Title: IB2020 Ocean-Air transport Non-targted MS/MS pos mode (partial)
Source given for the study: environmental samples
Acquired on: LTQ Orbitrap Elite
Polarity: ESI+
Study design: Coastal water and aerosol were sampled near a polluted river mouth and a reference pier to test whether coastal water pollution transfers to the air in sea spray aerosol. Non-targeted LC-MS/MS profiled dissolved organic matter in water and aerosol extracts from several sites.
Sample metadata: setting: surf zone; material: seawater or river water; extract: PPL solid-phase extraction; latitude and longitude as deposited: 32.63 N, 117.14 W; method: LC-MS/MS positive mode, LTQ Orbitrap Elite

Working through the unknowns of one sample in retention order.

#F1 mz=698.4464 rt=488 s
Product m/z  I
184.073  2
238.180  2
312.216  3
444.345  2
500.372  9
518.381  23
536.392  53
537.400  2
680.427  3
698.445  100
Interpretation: Neutral losses: C6H10O5 to 536.392, C6H12O6 to 518.381. No formula scored well. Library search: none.

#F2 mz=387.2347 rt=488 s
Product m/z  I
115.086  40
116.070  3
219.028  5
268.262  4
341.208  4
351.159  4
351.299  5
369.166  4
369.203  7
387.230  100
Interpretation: By mass alone: 116.070 C5H10NO2+, 115.086 C5H11N2O+. No formula scored well. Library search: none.

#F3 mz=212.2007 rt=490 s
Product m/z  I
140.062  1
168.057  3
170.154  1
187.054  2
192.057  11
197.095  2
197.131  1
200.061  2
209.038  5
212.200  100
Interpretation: Tentative composition C13H26NO+. A better scan would help confirm this.

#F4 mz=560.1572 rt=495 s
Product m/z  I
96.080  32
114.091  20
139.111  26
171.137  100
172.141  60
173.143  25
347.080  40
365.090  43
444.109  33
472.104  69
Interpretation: By mass alone: 171.137 C10H19O2+, 139.111 C9H15O+, 114.091 C6H12NO+, 96.080 C6H10N+. No formula scored well. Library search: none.

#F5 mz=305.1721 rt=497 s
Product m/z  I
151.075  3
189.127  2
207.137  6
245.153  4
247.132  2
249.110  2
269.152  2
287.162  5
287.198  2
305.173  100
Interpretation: No formula scored well. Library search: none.

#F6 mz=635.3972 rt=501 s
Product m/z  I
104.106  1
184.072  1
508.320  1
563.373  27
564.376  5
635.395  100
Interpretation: C30H60NaO12+; most likely C30H60O12 as [M+Na]+. No structure assigned. Another ion of the same compound would help confirm this.
Annotated peaks: 563.373 C27H56NaO10+; 635.395 precursor

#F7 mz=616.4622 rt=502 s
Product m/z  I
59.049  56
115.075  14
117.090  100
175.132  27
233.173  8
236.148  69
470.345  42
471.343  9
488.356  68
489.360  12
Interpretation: The ion is C30H66NO11+. Likely class: Organooxygen compounds. A better scan would help confirm this.
Annotated peaks: 59.049 C3H7O+; 115.075 C6H11O2+; 117.090 C6H13O2+; 175.132 C9H19O3+; 236.148 C10H22NO5+

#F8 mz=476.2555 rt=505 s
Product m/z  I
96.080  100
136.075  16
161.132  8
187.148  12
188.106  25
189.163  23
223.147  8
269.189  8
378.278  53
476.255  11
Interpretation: Neutral losses: H3PO4 to 378.278. By mass alone: 161.132 C12H17+, 136.075 C8H10NO+, 96.080 C6H10N+. Possible markers: 136.075 (tyrosine immonium). Candidate ion formulas, none certain: C26H39NO5P+ (97% of fragment height). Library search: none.

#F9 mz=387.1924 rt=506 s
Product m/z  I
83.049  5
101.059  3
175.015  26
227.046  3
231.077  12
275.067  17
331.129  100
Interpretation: Tentative composition C21H32KO4+. Another ion of the same compound would help confirm this.
Annotated peaks: 83.049 C5H7O+; 175.015 C8H8KO2+; 231.077 C12H16KO2+; 275.067 C13H16KO4+; 331.129 C17H24KO4+

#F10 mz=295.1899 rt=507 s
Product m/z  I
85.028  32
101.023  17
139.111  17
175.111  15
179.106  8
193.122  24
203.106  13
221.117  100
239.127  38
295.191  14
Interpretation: C17H27O4+; most likely C17H26O4 as [M+H]+. No structure assigned.
Annotated peaks: 85.028 C4H5O2+; 101.023 C4H5O3+; 139.111 C9H15O+; 175.111 C12H15O+; 179.106 C11H15O2+; 193.122 C12H17O2+; 221.117 C13H17O3+; 239.127 C13H19O4+; 295.191 precursor

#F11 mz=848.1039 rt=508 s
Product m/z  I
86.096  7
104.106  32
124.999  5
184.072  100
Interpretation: By mass alone: 104.106 C5H14NO+, 86.096 C5H12N+. Possible markers: 104.106 (choline). No formula scored well. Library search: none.

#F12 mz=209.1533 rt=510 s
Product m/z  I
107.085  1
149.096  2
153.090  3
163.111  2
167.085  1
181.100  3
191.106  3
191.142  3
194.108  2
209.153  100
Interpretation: C13H21O2+; most likely C13H20O2 as [M+H]+. No structure assigned.
Annotated peaks: 107.085 C8H11+; 149.096 C10H13O+; 153.090 C9H13O2+; 163.111 C11H15O+; 191.142 C13H19O+; 209.153 precursor

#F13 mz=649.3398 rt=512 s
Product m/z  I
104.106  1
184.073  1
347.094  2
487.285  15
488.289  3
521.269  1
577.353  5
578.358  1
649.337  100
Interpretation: C29H54NaO14+; most likely C29H54O14 as [M+Na]+. No structure assigned. Likely class: Glycerolipids.
Annotated peaks: 347.094 C12H20NaO10+; 487.285 C23H44NaO9+; 577.353 C27H54NaO11+; 649.337 precursor

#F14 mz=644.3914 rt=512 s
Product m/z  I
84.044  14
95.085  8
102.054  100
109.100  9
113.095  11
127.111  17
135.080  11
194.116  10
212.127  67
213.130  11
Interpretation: By mass alone: 135.080 C9H11O+, 127.111 C8H15O+, 113.095 C7H13O+, 109.100 C8H13+, 102.054 C4H8NO2+, 95.085 C7H11+, 84.044 C4H6NO+. No formula scored well. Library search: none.

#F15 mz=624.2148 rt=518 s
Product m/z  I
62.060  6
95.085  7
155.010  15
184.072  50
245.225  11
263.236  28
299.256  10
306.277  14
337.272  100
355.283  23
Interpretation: By mass alone: 95.085 C7H11+, 62.060 C2H8NO+. No formula scored well. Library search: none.

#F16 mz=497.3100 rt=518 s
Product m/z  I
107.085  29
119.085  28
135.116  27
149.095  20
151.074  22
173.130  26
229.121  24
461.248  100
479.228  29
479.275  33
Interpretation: Tentative composition C27H45O8+. A better scan would help confirm this.
Annotated peaks: 107.085 C8H11+; 119.085 C9H11+; 135.116 C10H15+; 149.095 C10H13O+; 151.074 C9H11O2+; 229.121 C15H17O2+
Chance of each structure for C27H44O8 [M+H]+: Pregnanediol glucuronide, CC(O)C1CCC2C3CCC4CC(OC5OC(C(=O)O)C(O)C(O)C5O)CCC4(C)C3CCC12C (0.08); muristerone a, CC(C)CCC(O)C(C)(O)C1CCC2(O)C3=CC(=O)C4(O)CC(O)C(O)CC4(C)C3C(O)CC12C (0.03); none of these (0.89)

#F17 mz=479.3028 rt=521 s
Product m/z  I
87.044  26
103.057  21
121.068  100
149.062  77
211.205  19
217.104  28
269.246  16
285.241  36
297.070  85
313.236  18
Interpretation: By mass alone: 87.044 C4H7O2+. No formula scored well. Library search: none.

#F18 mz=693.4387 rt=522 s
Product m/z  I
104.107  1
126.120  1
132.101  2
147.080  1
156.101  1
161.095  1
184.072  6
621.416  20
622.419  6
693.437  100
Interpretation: Tentative composition C33H66NaO13+.
Annotated peaks: 161.095 C11H13O+; 184.072 C9H12O4+•; 621.416 C30H62NaO11+; 693.437 precursor
Chance of each structure for C33H66O13 [M+Na]+: CCCCCCCCCCOCCOCCOCCOCCOCCOCCOCCOCCOCCOCCOCCC(=O)O (0.46); none of these (0.54)

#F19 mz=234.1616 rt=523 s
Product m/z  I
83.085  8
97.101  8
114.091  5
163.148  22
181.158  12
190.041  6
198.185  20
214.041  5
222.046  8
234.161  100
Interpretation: Tentative composition C12H25ClNO+.
Annotated peaks: 83.085 C6H11+; 97.101 C7H13+; 114.091 C6H12NO+; 198.185 C12H24NO+; 234.161 precursor

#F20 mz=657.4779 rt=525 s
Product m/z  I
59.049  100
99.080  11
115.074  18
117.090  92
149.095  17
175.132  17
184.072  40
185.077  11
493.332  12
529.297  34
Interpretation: By mass alone: 149.095 C10H13O+, 117.090 C6H13O2+, 115.074 C6H11O2+, 99.080 C6H11O+, 59.049 C3H7O+. No formula scored well. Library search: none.

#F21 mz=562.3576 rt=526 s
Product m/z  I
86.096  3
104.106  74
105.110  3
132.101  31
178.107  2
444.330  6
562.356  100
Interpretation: By mass alone: 132.101 C6H14NO2+, 104.106 C5H14NO+. Possible markers: 104.106 (choline). Candidate ion formulas, none certain: C28H52NO10+ (83% of fragment height). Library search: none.

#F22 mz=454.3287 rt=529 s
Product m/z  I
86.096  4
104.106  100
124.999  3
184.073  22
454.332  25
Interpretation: Likely the lipid LPC O-14:0 (C22H48NO6P, [M+H]+).
Annotated peaks: 86.096 C5H12N+; 104.106 C5H14NO+; 184.073 C5H15NO4P+; 454.332 precursor

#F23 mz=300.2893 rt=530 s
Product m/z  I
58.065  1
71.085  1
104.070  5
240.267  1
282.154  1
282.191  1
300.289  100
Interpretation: C18H38NO2+; most likely C18H37NO2 as [M+H]+. No structure assigned.
Annotated peaks: 58.065 C3H8N+; 71.085 C5H11+; 104.070 C4H10NO2+; 240.267 C16H34N+; 300.289 precursor
Chance of each structure: laurcetium, CCCCCCCCCCCC[N+](C)(C)CC(=O)OCC as [M]+ (0.12); methyl 2-[methyl(tetradecyl)amino]acetate, CCCCCCCCCCCCCCN(C)CC(=O)OC as [M+H]+ (0.07); carboxymethyl-dimethyl-tetradecylazanium, CCCCCCCCCCCCCC[N+](C)(C)CC(=O)O as [M]+ (0.06); none of these (0.75)

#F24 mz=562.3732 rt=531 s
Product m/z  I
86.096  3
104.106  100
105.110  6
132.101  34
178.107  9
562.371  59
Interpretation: [M+H]+ of C32H51NO7; a weak lead is LDGCC 22:6, CCC=CCC=CCC=CCC=CCC=CCC=CCCC(=O)OCC(O)COC(OCC[N+](C)(C)C)C(=O)[O-] or something close to it.
Annotated peaks: 104.106 C5H14NO+; 132.101 C6H14NO2+; 178.107 C7H16NO4+; 562.371 precursor
Chance of each structure for C32H51NO7 [M+H]+: LDGCC 22:6, CCC=CCC=CCC=CCC=CCC=CCC=CCCC(=O)OCC(O)COC(OCC[N+](C)(C)C)C(=O)[O-] (0.66); CCC=CCC=CCC=CCC=CCC=CCC=CCCC(=O)OC(CO)COC(OCC[N+](C)(C)C)C(=O)[O-] (in silico) (0.03); none of these (0.31)

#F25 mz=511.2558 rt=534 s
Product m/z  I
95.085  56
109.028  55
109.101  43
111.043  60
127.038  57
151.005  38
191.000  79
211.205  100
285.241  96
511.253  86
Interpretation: A weak lead: SQMG 14:0, C23H44O11S, [M+H-H2O]+.
Annotated peaks: 95.085 C7H11+; 109.028 C6H5O2+; 109.101 C8H13+; 111.043 C6H7O2+; 127.038 C6H7O3+; 151.005 C4H7O4S+; 191.000 C6H7O5S+; 211.205 C14H27O+; 285.241 C17H33O3+; 511.253 precursor

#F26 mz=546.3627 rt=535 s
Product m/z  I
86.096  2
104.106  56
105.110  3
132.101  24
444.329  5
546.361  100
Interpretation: Candidate ion formulas, none certain: C28H52NO9+ (84% of fragment height). Assuming C28H52NO9+: fragments: 444.329 C24H46NO6+, 132.101 C6H14NO2+, 104.106 C5H14NO+. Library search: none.

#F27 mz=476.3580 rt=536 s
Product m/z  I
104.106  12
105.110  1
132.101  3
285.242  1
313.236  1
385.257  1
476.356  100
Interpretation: Tentative composition C25H50NO7+. A better scan would help confirm this.
Annotated peaks: 104.106 C5H14NO+; 132.101 C6H14NO2+; 285.242 C17H33O3+; 313.236 C18H33O4+; 476.356 precursor
Chance of each structure for C25H49NO7 [M+H]+: CCCCCCCCCCCCCCC(=O)OCC(O)COC(OCC[N+](C)(C)C)C(=O)[O-] (0.29); none of these (0.71)

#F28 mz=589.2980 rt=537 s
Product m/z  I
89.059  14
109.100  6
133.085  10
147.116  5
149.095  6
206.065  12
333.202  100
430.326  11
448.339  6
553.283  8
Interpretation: By mass alone: 149.095 C10H13O+, 133.085 C6H13O3+, 109.100 C8H13+, 89.059 C4H9O2+. No formula scored well. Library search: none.

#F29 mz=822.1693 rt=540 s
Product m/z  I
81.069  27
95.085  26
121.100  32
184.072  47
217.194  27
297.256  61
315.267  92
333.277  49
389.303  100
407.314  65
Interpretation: By mass alone: 121.100 C9H13+, 95.085 C7H11+, 81.069 C6H9+. No formula scored well. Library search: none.

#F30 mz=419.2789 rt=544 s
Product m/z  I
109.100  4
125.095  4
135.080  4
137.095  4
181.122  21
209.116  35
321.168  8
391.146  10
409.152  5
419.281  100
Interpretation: Candidate ion formulas, none certain: C25H39O5+ (73% of fragment height). Top candidate: [M+H]+ of C25H38O5. Assuming C25H39O5+: assigned ions: 321.168 C18H25O5+, 209.116 C12H17O3+, 181.122 C11H17O2+, 137.095 C9H13O+, 135.080 C9H11O+, 125.095 C8H13O+, 109.100 C8H13+. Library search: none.
